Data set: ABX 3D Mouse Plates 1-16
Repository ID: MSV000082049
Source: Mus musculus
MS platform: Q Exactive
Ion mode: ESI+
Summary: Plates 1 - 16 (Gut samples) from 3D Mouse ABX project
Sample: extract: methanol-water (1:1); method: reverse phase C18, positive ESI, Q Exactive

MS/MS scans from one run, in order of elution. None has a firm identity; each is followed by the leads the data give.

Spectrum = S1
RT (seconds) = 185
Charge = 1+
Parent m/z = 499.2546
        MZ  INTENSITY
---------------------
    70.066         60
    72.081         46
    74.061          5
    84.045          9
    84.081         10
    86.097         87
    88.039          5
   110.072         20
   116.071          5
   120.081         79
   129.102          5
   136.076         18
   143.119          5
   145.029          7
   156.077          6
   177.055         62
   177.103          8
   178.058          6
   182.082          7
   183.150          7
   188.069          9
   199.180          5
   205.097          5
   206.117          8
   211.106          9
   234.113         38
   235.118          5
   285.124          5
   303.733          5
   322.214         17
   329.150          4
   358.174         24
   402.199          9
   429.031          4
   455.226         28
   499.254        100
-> C24H36N4NaO6+; most likely C24H36N4O6 as [M+Na]+. No structure assigned. A better scan would help confirm this.
Peak assignments: 499.254 precursor; 455.226 C22H32N4NaO5+ loss of C2H4O; 402.199 C19H29N3NaO5+ loss of C5H7NO; 358.174 C17H25N3NaO4+; 329.150 C18H21N2O4+; 285.124 C16H17N2O3+; 234.113 C13H16NO3+; 211.106 C8H16N2NaO3+; 206.117 C12H16NO2+; 205.097 C11H13N2O2+; 199.180 C11H23N2O+; 188.069 C9H11NNaO2+; 183.150 C10H19N2O+; 182.082 C9H12NO3+; 177.103 C10H13N2O+; 177.055 C10H9O3+; 156.077 C6H10N3O2+; 145.029 C9H5O2+; 143.119 C7H15N2O+; 136.076 C8H10NO+; 129.102 C6H13N2O+; 120.081 C8H10N+; 116.071 C5H10NO2+; 110.072 C5H8N3+; 88.039 C3H6NO2+; 86.097 C5H12N+; 84.081 C5H10N+; 84.045 C4H6NO+; 74.061 C3H8NO+; 72.081 C4H10N+; 70.066 C4H8N+
Chance of each structure for C24H36N4O6 [M+Na]+: CCC(C)C(N)C(=O)NC(C(=O)NC(Cc1ccccc1)C(=O)N1CCCC1C(=O)O)C(C)O (in silico), p=0.08; CCC(C)C(NC(=O)C(N)C(C)O)C(=O)NC(Cc1ccccc1)C(=O)N1CCCC1C(=O)O (in silico), p=0.03; something else, p=0.89

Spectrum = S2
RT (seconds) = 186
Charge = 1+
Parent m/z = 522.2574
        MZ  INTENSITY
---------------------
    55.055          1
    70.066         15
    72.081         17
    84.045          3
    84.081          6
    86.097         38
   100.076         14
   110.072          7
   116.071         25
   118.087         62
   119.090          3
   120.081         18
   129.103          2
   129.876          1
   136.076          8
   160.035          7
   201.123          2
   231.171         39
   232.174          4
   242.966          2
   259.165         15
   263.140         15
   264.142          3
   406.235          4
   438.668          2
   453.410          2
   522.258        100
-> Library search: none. No confident formula. Fragments with one fitting formula: 136.076 C8H10NO+, 120.081 C8H10N+, 118.087 C5H12NO2+, 116.071 C5H10NO2+, 110.072 C5H8N3+, 86.097 C5H12N+, 84.081 C5H10N+, 72.081 C4H10N+, 70.066 C4H8N+.

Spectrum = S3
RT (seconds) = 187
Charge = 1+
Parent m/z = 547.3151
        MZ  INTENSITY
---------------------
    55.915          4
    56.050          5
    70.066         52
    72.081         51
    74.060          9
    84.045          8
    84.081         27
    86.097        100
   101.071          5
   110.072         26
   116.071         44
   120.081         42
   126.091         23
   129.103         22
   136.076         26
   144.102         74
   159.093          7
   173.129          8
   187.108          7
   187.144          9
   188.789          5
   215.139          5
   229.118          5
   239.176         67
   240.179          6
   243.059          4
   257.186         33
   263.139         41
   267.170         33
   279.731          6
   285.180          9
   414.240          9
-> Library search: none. No confident formula. Fragments with one fitting formula: 144.102 C7H14NO2+, 136.076 C8H10NO+, 129.103 C6H13N2O+, 120.081 C8H10N+, 116.071 C5H10NO2+, 110.072 C5H8N3+, 86.097 C5H12N+, 84.081 C5H10N+, 84.045 C4H6NO+, 74.060 C3H8NO+, 72.081 C4H10N+, 70.066 C4H8N+.

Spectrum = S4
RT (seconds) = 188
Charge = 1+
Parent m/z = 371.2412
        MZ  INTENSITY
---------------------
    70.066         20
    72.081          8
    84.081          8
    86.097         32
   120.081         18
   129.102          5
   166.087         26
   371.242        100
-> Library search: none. No confident formula. Fragments with one fitting formula: 120.081 C8H10N+, 86.097 C5H12N+, 84.081 C5H10N+, 72.081 C4H10N+, 70.066 C4H8N+.

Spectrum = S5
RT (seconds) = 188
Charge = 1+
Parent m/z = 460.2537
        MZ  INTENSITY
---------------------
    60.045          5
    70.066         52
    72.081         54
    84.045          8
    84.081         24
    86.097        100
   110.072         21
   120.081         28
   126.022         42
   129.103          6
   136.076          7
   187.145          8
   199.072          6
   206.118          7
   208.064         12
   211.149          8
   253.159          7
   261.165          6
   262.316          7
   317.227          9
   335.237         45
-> Best ion formula, uncertain: C23H34N5O5+. Possibly formed in the source.
Peak assignments: 335.237 C22H29N3+•; 261.165 C20H21+; 253.159 C18H21O+; 211.149 C16H19+; 208.064 C13H8N2O+•; 206.118 C12H16NO2+; 199.072 C8H11N2O4+; 187.145 C9H19N2O2+; 136.076 C8H10NO+; 129.103 C6H13N2O+; 120.081 C8H10N+; 110.072 C5H8N3+; 86.097 C5H12N+; 84.081 C5H10N+; 84.045 C4H6NO+; 72.081 C4H10N+; 70.066 C4H8N+; 60.045 C2H6NO+

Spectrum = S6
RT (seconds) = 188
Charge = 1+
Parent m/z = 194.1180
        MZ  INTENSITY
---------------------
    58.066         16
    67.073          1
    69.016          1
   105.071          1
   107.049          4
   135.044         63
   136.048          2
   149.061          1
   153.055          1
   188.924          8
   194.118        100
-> Tentatively (4-carboxyphenyl)methyl-trimethylazanium, C[N+](C)(C)Cc1ccc(C(=O)O)cc1 (C11H16NO2, [M]+).
Peak assignments: 194.118 precursor; 135.044 C8H7O2+ loss of C3H9N; 107.049 C7H7O+ loss of C4H9NO; 58.066 C3H8N+
Chance of each structure for C11H16NO2 [M]+: (4-carboxyphenyl)methyl-trimethylazanium, C[N+](C)(C)Cc1ccc(C(=O)O)cc1, p=0.57; (3-carboxyphenyl)methyl-trimethylazanium, C[N+](C)(C)Cc1cccc(C(=O)O)c1, p=0.06; something else, p=0.37

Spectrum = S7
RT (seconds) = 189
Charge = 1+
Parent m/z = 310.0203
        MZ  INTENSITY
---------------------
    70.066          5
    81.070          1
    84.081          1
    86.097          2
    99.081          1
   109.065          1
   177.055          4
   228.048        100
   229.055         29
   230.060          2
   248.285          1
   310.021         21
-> Best ion formula, uncertain: C13H12NO4S2+.
Peak assignments: 310.021 precursor; 229.055 C13H11NOS+•; 228.048 C13H10NOS+ loss of H2O3S

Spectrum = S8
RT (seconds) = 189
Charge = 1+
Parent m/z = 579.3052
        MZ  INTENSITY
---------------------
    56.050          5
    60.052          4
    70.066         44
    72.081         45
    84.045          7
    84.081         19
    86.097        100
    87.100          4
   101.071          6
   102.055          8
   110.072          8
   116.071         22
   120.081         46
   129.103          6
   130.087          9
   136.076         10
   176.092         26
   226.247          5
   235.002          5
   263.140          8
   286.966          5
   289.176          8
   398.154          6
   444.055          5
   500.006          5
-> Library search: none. No confident formula. Fragments with one fitting formula: 136.076 C8H10NO+, 130.087 C6H12NO2+, 120.081 C8H10N+, 116.071 C5H10NO2+, 110.072 C5H8N3+, 102.055 C4H8NO2+, 101.071 C4H9N2O+, 86.097 C5H12N+, 84.081 C5H10N+, 84.045 C4H6NO+, 72.081 C4H10N+, 70.066 C4H8N+, 56.050 C3H6N+.

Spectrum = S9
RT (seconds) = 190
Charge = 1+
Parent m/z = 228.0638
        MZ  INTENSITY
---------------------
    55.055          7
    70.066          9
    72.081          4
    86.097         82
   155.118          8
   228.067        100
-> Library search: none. Formula candidates: C6H15NO6P+, score 0.23. Fragments with one fitting formula: 86.097 C5H12N+, 70.066 C4H8N+, 55.055 C4H7+.

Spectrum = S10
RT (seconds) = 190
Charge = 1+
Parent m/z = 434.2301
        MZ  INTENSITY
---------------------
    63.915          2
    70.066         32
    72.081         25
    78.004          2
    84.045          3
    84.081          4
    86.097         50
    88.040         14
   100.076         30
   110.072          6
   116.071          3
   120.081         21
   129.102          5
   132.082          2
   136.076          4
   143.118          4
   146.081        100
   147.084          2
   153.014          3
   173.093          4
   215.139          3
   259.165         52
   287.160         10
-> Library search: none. Formula candidates: C22H32N3O6+, score 0.09. Fragments with one fitting formula: 146.081 C6H12NO3+, 120.081 C8H10N+, 110.072 C5H8N3+, 100.076 C5H10NO+, 88.040 C3H6NO2+, 86.097 C5H12N+, 72.081 C4H10N+, 70.066 C4H8N+.

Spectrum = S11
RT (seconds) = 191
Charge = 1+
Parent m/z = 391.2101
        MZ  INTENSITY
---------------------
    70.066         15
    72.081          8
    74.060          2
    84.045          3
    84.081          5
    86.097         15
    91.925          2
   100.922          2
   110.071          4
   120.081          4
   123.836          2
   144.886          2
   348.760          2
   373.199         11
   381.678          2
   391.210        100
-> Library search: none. Formula candidates: C18H27N6O4+, score 0.20. Fragments with one fitting formula: 120.081 C8H10N+, 110.071 C5H8N3+, 86.097 C5H12N+, 84.081 C5H10N+, 84.045 C4H6NO+, 74.060 C3H8NO+, 72.081 C4H10N+, 70.066 C4H8N+.

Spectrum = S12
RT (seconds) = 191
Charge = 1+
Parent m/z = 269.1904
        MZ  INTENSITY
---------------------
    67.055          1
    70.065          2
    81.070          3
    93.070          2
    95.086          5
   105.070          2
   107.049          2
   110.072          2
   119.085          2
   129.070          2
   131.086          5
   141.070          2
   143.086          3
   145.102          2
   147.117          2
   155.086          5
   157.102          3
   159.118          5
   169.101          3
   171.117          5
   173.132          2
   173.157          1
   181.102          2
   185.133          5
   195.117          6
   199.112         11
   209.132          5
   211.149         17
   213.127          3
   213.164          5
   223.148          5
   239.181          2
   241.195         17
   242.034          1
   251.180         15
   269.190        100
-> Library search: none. No confident formula. Precursor loses H2O to 251.180, CO to 241.195, C2H6O to 223.148, C4H8 to 213.127. Fragments with one fitting formula: 171.117 C13H15+, 169.101 C13H13+, 159.118 C12H15+, 157.102 C12H13+, 155.086 C12H11+, 147.117 C11H15+, 145.102 C11H13+, 143.086 C11H11+, 141.070 C11H9+, 131.086 C10H11+, 129.070 C10H9+, 119.085 C9H11+, 105.070 C8H9+, 95.086 C7H11+, 93.070 C7H9+, 81.070 C6H9+, 67.055 C5H7+.

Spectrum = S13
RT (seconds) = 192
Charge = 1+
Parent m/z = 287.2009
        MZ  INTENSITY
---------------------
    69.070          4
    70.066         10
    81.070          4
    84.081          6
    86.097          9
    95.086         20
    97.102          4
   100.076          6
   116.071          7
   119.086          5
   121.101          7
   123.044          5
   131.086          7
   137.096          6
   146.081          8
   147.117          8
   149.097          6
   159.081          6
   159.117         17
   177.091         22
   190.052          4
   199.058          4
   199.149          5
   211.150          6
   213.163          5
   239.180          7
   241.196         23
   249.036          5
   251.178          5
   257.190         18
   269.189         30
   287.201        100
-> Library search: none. No confident formula. Precursor loses CH2O to 257.190, CH2O2 to 241.196. Fragments with one fitting formula: 159.117 C12H15+, 149.097 C10H13O+, 147.117 C11H15+, 137.096 C9H13O+, 131.086 C10H11+, 121.101 C9H13+, 119.086 C9H11+, 97.102 C7H13+, 95.086 C7H11+, 86.097 C5H12N+, 84.081 C5H10N+, 81.070 C6H9+, 70.066 C4H8N+, 69.070 C5H9+.

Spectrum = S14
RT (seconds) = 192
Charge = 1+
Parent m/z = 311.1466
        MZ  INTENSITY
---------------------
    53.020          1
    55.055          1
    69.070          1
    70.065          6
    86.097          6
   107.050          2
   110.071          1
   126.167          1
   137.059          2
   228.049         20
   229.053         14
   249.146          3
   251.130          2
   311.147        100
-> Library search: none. No confident formula. Fragments with one fitting formula: 110.071 C5H8N3+, 107.050 C7H7O+, 86.097 C5H12N+, 70.065 C4H8N+, 69.070 C5H9+, 55.055 C4H7+.

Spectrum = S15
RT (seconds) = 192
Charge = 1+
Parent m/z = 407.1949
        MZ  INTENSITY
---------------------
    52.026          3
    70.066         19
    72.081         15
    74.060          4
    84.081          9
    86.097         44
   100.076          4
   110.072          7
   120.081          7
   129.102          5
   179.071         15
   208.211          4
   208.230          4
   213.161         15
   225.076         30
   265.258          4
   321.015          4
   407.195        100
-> C22H28N2NaO4+; most likely C22H28N2O4 as [M+Na]+. No structure assigned. Another ion of the same compound would help confirm this.
Peak assignments: 407.195 precursor; 225.076 C12H12NNaO2+•; 213.161 C11H21N2O2+; 179.071 C10H11O3+; 129.102 C6H13N2O+; 120.081 C8H10N+; 100.076 C5H10NO+; 86.097 C5H12N+; 84.081 C5H10N+; 74.060 C3H8NO+; 72.081 C4H10N+; 70.066 C4H8N+

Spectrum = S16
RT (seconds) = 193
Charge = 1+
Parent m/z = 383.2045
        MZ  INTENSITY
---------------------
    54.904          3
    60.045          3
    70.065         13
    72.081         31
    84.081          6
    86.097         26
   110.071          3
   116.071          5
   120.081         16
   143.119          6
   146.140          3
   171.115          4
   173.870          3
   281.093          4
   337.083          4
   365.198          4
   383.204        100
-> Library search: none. Formula candidates: C16H27N6O5+, score 0.22. Fragments with one fitting formula: 146.140 C5H16N5+, 143.119 C7H15N2O+, 120.081 C8H10N+, 116.071 C5H10NO2+, 110.071 C5H8N3+, 86.097 C5H12N+, 84.081 C5H10N+, 72.081 C4H10N+, 70.065 C4H8N+, 60.045 C2H6NO+.
